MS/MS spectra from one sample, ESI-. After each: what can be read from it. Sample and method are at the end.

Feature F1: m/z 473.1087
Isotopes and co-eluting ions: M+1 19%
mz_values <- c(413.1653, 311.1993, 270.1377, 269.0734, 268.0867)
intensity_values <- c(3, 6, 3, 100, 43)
Ion formula probably C23H21O11-. Possibly formed in the source. Much of the strong signal is not assigned to this ion. It comes off at 50.5 min. Energy setting: 35.

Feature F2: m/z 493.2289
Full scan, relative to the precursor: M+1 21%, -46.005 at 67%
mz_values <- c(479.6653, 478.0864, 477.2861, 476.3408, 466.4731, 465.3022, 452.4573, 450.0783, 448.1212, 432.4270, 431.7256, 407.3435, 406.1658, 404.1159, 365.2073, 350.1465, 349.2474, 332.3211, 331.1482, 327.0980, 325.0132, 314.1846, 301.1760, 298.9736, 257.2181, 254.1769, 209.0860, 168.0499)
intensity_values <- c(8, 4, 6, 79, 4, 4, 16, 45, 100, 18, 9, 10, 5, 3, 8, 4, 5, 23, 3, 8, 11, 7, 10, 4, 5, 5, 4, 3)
Ion formula probably C22H37O12-. This scan alone may not settle the call. Much of the strong signal is not assigned to this ion. It comes off at 50.3 min. Energy setting: 35.

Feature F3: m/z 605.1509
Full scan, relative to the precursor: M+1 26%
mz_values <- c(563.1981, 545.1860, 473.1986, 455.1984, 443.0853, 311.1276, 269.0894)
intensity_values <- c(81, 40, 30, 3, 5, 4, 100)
Ion formula probably C28H29O15-. This scan alone may not settle the call. Much of the strong signal is not assigned to this ion. It comes off at 50.4 min. Energy setting: 35.

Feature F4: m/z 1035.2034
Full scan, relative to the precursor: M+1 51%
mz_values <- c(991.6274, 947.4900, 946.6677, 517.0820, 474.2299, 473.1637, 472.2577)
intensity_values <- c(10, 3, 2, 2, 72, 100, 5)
Ion formula probably C48H43O26-. This scan alone may not settle the call. It comes off at 50.5 min. Energy setting: 35.

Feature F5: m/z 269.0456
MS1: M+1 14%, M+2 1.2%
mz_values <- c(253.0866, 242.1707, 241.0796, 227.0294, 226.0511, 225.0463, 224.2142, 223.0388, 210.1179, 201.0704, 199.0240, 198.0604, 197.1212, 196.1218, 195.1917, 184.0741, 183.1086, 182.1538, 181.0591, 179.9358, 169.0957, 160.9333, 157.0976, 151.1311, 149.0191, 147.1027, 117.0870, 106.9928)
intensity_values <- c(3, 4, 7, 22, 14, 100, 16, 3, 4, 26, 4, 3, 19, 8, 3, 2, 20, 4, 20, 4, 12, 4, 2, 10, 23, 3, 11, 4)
Ion formula probably C15H9O5-. It comes off at 50.5 min. Energy setting: 35.

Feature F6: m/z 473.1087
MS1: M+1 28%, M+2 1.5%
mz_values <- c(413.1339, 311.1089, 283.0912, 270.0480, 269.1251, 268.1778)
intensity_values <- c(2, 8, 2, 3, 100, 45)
Ion formula probably C23H21O11-. Possibly formed in the source. Much of the strong signal is not assigned to this ion. It comes off at 50.4 min. Energy setting: 35.

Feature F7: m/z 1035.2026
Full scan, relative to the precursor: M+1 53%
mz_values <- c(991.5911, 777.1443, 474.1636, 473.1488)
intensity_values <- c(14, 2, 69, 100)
Ion formula probably C48H43O26-. This scan alone may not settle the call. It comes off at 50.5 min. Energy setting: 35.

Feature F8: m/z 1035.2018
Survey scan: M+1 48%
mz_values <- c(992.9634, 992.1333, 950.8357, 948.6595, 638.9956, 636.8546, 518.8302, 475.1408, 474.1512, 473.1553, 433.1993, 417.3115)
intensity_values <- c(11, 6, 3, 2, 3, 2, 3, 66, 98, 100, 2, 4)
Ion formula probably C48H43O26-. This scan alone may not settle the call. It comes off at 50.6 min. Energy setting: 35.
Fragment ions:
- 473.1553 C35H21O2-
- 474.1512 C24H26O10-•
- 475.1408 C27H23O8-

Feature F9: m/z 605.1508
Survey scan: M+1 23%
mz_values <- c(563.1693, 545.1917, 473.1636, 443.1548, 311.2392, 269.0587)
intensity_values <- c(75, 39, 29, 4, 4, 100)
The ion is C28H29O15-. This scan alone may not settle the call. Much of the strong signal is not assigned to this ion. It comes off at 50.4 min. Energy setting: 35.

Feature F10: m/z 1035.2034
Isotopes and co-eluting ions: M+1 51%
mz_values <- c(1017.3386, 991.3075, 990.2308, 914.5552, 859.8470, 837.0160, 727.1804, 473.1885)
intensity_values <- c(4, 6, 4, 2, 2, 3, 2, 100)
Ion formula probably C48H43O26-. It comes off at 50.5 min. Energy setting: 35.

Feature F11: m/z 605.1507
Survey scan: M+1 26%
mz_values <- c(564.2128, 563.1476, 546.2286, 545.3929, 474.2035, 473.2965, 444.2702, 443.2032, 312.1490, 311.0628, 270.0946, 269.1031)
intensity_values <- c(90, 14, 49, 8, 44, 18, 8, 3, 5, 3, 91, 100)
Ion formula probably C28H29O15-. This scan alone may not settle the call. Much of the strong signal is not assigned to this ion. It comes off at 50.8 min. Energy setting: 35.

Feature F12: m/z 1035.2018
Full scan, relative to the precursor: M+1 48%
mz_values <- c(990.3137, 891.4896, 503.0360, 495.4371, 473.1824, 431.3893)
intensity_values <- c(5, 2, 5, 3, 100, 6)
Ion formula probably C48H43O26-. This scan alone may not settle the call. It comes off at 50.5 min. Energy setting: 35.
Fragment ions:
- 473.1824 C25H29O9-

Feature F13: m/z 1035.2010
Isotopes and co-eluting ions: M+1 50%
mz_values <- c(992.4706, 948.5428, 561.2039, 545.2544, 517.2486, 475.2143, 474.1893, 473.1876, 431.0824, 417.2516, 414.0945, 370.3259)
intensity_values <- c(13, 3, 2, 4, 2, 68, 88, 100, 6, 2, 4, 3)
Ion formula probably C48H43O26-. This scan alone may not settle the call. It comes off at 50.6 min. Energy setting: 35.
Fragment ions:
- 431.0824 C17H19O13-
- 474.1893 C25H30O9-•
- 475.2143 C29H31O6-

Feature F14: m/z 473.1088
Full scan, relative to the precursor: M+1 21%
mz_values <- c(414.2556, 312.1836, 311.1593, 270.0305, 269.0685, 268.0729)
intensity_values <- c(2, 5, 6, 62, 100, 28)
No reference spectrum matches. Candidate ion formulas, none certain: C15H27N2O11P2-, score 0.28. Neutral losses: C8H13NO5 to 270.0305. It comes off at 50.7 min. Energy setting: 35.

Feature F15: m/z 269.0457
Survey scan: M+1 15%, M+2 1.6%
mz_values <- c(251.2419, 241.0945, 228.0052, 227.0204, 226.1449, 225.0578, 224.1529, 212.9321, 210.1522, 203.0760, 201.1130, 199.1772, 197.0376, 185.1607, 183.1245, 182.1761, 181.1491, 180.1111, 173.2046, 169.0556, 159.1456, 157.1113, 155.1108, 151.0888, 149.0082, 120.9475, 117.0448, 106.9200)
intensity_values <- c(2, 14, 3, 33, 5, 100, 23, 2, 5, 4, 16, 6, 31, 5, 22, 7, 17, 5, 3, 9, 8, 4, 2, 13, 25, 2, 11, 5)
Ion formula probably C15H9O5-. It comes off at 50.4 min. Energy setting: 35.

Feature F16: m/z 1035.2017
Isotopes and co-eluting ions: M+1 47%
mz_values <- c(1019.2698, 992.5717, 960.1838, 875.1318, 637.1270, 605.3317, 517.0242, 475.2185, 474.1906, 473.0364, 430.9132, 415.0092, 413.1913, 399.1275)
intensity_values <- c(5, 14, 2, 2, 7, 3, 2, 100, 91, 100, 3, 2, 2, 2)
Ion formula probably C48H43O26-. This scan alone may not settle the call. It comes off at 50.6 min. Energy setting: 35.
Fragment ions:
- 473.0364 C21H13O13-
- 474.1906 C25H30O9-•
- 637.1270 C24H29O20-

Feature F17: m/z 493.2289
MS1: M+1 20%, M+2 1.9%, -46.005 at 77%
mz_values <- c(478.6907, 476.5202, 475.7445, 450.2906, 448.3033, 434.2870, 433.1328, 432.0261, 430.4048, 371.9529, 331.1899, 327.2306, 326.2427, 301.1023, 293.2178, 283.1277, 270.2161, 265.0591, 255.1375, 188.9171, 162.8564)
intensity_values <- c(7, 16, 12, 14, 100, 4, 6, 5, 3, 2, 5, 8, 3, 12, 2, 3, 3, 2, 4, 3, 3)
Ion formula probably C22H37O12-. This scan alone may not settle the call. Much of the strong signal is not assigned to this ion. It comes off at 50.2 min. Energy setting: 35.

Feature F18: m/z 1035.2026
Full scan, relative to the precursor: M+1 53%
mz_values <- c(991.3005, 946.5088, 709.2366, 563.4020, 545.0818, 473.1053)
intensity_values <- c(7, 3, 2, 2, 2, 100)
Ion formula probably C48H43O26-. This scan alone may not settle the call. It comes off at 50.5 min. Energy setting: 35.
Fragment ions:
- 473.1053 C30H17O6-

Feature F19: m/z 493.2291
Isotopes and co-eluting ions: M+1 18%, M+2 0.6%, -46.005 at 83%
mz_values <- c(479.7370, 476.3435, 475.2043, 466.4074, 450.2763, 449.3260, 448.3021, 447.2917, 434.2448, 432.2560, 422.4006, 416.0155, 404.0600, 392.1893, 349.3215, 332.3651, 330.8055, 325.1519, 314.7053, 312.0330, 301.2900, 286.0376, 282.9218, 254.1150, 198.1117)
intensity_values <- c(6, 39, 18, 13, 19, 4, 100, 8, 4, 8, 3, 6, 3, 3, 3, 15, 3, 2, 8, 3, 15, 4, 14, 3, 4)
Ion formula probably C22H37O12-. This scan alone may not settle the call. Much of the strong signal is not assigned to this ion. It comes off at 50.2 min. Energy setting: 35.

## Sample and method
Listed for the study as a whole: Petroselinum crispum, blank sample
Acquired on: LTQ-FT (Thermo Fisher Scientific)
This injection: cultivar: Paramount; tissue: shoot; treatment: greenhouse grown
Dataset: LC-MS analysis of parsley
Repository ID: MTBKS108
